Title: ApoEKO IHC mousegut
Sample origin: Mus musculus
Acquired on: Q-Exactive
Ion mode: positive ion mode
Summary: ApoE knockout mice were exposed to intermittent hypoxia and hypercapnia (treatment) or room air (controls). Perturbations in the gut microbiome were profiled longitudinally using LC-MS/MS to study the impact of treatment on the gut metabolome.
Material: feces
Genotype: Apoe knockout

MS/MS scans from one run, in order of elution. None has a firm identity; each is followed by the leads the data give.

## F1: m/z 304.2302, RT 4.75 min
57.0704 28 C4H9+
61.0112 38 C2H5S+
69.0703 40 C5H9+
81.0701 39 C6H9+
83.0857 36 C6H11+
95.0857 49 C7H11+
109.1015 53 C8H13+
121.1017 28 C9H13+
135.1173 37 C10H15+
180.1024 99
181.1057 31
191.1802 48 C14H23+
209.1906 42 C14H25O+ (loss of C2H9NOS)
287.2042 100 C16H31O2S+ (loss of NH3)
Annotation: Tentative composition C16H34NO2S+. This scan alone may not settle the call. Estimated probability 0.88.

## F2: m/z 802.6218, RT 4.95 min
135.1173 4 C10H15+
195.1387 4
215.1796 6 C16H23+
221.1538 4
243.2110 3
321.2580 4
339.2686 11 C24H35O+
340.2716 3
357.2792 100 C24H37O2+
358.2824 27
375.2899 7 C24H39O3+
410.3270 4
413.2665 8
Annotation: Tentative composition C48H84NO8+. Another ion of the same compound would help confirm this. Estimated probability 0.82.

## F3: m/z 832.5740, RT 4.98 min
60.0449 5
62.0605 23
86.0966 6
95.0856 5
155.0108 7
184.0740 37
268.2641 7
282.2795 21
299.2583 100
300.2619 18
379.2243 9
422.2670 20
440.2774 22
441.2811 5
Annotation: Low-mass fragments fit 95.0856 C7H11+, 86.0966 C5H12N+, 62.0605 C2H8NO+. Formula: undetermined. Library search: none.

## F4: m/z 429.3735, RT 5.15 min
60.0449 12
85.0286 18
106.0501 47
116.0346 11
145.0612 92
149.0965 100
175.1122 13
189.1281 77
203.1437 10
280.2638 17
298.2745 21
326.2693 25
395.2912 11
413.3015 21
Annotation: The ion is C29H49O2+. This scan alone may not settle the call. Much of the strong signal is not assigned to this ion.

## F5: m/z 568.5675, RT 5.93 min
57.0705 21 C4H9+
60.0449 40 C2H6NO+
69.0703 17 C5H9+
71.0859 17 C5H11+
81.0701 24 C6H9+
95.0857 26 C7H11+
109.1015 15 C8H13+
266.2846 39 C18H36N+
282.2798 36 C18H36NO+
284.2953 100 C18H38NO+
285.2985 20
302.3058 26 C18H40NO2+
550.5582 42 C36H72NO2+ (loss of H2O)
551.5612 22
Annotation: Probably Cer 36:0;O2, C36H73NO3, as [M+H]+. Estimated probability 0.79.

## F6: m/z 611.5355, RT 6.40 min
60.0449 14 C2H6NO+
70.0655 44 C4H8N+
71.0859 6 C5H11+
81.0701 7 C6H9+
83.0858 8 C6H11+
95.0857 7 C7H11+
115.0870 100 C5H11N2O+
116.0710 11 C5H10NO2+
116.0904 6
264.2691 8 C18H34N+
282.2795 10 C18H36NO+
351.3012 13 C21H39N2O2+
369.3118 7 C21H41N2O3+
611.5377 6 C36H71N2O5+ precursor
Annotation: [M+H]+ of C36H70N2O5; a weak lead is 5-amino-2-(9-tridecanoyloxyoctadecanoylamino)pentanoic acid, CCCCCCCCCCCCC(=O)OC(CCCCCCCCC)CCCCCCCC(=O)NC(CCCN)C(=O)O or something close to it. Likely class: Carboxylic acids and derivatives. Estimated probability 0.52.

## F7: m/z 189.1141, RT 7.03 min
67.0295 9 C3H3N2+
107.0607 16 C6H7N2+ (loss of C4H6N2)
108.0559 12 C5H6N3+ (loss of C5H7N)
121.9666 37
144.9827 18
147.0921 8 C9H11N2+ (loss of CH2N2)
148.0875 44 C8H10N3+ (loss of C2H3N)
149.0715 13
149.0826 43 C7H9N4+ (loss of C3H4)
150.0666 8
150.1030 7 C8H12N3+ (loss of C2HN)
172.0873 29 C10H10N3+ (loss of NH3)
173.0829 19 C9H9N4+ (loss of CH4)
189.1142 100 C10H13N4+ precursor
Annotation: Tentative composition C10H13N4+. Another ion of the same compound would help confirm this. Estimated probability 0.84.

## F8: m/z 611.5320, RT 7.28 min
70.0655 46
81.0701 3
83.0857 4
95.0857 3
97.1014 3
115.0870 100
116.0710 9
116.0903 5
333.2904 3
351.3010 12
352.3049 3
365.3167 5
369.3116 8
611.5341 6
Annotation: Low-mass fragments fit 116.0710 C5H10NO2+, 115.0870 C5H11N2O+, 70.0655 C4H8N+. Possible markers: 70.0655 (proline immonium). Formula: undetermined. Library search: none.

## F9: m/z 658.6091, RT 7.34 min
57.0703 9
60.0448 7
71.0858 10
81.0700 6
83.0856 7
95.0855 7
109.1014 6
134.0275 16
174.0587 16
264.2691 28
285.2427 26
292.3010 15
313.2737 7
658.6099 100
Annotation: Low-mass fragments fit 109.1014 C8H13+, 95.0855 C7H11+, 83.0856 C6H11+, 81.0700 C6H9+, 71.0858 C5H11+, 60.0448 C2H6NO+, 57.0703 C4H9+. Formula: undetermined. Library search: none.

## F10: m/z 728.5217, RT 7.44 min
57.0704 5 C4H9+
71.0859 5 C5H11+
86.0966 24 C5H12N+
95.0857 4
125.0003 5
146.9822 34 C2H5NaO4P+
184.0740 100
545.4565 4
Annotation: Tentative composition C38H76NNaO8P+. Estimated probability 0.87.

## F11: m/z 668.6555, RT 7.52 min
57.0704 16 C4H9+
60.0449 100 C2H6NO+
67.0546 13 C5H7+
81.0701 23 C6H9+
83.0857 14 C6H11+
95.0857 23 C7H11+
109.1015 14 C8H13+
264.2689 38 C18H34N+
265.2726 17
282.2795 45 C18H36NO+
284.2955 17 C18H38NO+
300.2901 22 C18H38NO2+
650.6432 32
651.6489 15
Annotation: Probably Cer 42:0;O3, C42H85NO4, as [M+H]+. Estimated probability 0.72.
